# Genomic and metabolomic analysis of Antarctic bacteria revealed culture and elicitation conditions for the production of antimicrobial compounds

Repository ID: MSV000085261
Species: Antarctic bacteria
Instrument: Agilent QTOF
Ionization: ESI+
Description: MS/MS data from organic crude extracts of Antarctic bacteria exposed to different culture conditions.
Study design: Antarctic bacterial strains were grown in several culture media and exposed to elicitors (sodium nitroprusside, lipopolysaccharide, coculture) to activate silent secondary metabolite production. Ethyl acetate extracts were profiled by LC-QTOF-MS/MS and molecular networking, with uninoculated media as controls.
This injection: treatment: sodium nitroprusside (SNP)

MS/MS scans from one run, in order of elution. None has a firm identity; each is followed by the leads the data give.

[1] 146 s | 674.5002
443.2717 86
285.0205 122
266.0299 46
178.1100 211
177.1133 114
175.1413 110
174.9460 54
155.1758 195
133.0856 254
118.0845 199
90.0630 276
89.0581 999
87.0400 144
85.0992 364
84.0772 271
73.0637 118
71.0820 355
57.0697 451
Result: [M+NH4]+ of C33H68O12; a weak lead is CCCCCCCCCCCOCCOCCOCCOCCOCCOCCOCCOCCOCCOCCOCCO or something close to it. Class: Organooxygen compounds. A better scan would help confirm this.
Assigned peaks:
m/z 57.0697 C4H9+
m/z 73.0637 C4H9O+
m/z 89.0581 C4H9O2+
m/z 133.0856 C6H13O3+
m/z 177.1133 C8H17O4+
Ranked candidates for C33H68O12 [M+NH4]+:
CCCCCCCCCCCOCCOCCOCCOCCOCCOCCOCCOCCOCCOCCOCCO: 0.36
not listed: 0.64

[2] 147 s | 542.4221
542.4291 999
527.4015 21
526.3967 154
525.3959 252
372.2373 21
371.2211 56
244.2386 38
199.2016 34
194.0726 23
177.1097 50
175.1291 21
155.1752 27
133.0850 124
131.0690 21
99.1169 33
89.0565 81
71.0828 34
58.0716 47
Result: Best ion formula, uncertain: C27H60NO9+. A better scan would help confirm this.
Assigned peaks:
m/z 99.1169 C7H15+
m/z 131.0690 C6H11O3+
m/z 133.0850 C6H13O3+
m/z 525.3959 C27H57O9+
m/z 526.3967 C26H56NO9+
m/z 542.4291 C27H60NO9+ (precursor)

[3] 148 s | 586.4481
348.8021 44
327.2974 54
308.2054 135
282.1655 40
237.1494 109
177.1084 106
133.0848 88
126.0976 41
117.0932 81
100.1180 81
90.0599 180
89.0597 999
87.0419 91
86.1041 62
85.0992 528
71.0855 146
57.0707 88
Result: [M+NH4]+ of C29H60O10; a weak lead is CCCCCCCCCCCOCCOCCOCCOCCOCCOCCOCCOCCOCCO or something close to it. Class: Organooxygen compounds.
Assigned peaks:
m/z 57.0707 C4H9+
m/z 71.0855 C5H11+
m/z 89.0597 C4H9O2+
m/z 133.0848 C6H13O3+
m/z 237.1494 C14H21O3+
m/z 308.2054 C14H30NO6+
Ranked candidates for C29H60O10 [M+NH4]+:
CCCCCCCCCCCOCCOCCOCCOCCOCCOCCOCCOCCOCCO: 0.41
not listed: 0.59

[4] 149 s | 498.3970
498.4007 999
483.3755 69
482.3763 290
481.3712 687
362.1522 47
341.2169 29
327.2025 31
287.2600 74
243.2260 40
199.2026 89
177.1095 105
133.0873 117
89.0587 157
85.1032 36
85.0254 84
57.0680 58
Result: C25H56NO8+; most likely C25H52O8 as [M+NH4]+. No structure assigned. Class: Organooxygen compounds. A better scan would help confirm this.
Assigned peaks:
m/z 89.0587 C4H9O2+
m/z 327.2025 C14H31O8+
m/z 341.2169 C15H33O8+
m/z 481.3712 C25H53O8+
m/z 498.4007 C25H56NO8+ (precursor)
Ranked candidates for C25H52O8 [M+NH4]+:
CCCCCCCCCCCOCCOCCOCCOCCOCCOCCOCCO: 0.42
not listed: 0.58

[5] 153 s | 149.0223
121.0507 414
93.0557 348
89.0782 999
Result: Composition C8H5O3+; not identified further. A better scan would help confirm this.

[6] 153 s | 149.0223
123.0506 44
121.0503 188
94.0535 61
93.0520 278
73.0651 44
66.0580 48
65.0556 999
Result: Best ion formula, uncertain: C8H5O3+. A better scan would help confirm this. Much of the strong signal is not assigned to this ion.

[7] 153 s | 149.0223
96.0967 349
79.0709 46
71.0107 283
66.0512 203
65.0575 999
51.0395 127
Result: Best ion formula, uncertain: C8H5O3+. A better scan would help confirm this. Much of the strong signal is not assigned to this ion.

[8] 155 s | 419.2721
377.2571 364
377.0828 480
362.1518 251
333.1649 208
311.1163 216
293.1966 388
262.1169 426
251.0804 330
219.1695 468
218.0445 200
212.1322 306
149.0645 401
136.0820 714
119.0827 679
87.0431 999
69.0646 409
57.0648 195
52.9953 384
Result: Small ions: 87.0431 C4H7O2+.
